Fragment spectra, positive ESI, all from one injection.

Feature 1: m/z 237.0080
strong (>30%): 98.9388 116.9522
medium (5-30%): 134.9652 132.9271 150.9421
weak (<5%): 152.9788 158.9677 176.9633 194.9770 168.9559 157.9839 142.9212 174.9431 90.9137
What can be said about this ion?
Likely inorganic or metal-containing ion. (p = 0.80). RT 0.2 min.

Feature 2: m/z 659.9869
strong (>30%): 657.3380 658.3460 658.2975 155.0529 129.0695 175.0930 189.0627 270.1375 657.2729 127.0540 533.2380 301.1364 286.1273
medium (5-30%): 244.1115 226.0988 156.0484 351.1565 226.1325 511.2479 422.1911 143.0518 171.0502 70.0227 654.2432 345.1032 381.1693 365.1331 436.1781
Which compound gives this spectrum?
By mass alone: 127.0540 C10H7+. RT 0.2 min.

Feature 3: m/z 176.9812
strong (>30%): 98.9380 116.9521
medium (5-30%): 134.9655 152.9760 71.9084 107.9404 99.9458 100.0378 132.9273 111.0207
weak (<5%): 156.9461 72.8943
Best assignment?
Likely inorganic or metal-containing ion. (p = 0.80). RT 0.1 min.

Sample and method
Sample origin: Paenibacillus
Mass spectrometer: impact HD
Preparation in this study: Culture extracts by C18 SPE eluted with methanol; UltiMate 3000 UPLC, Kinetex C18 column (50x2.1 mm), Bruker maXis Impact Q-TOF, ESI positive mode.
Medium: Nutrient Broth
Time: 96 h
Material: bacterial culture extract
Data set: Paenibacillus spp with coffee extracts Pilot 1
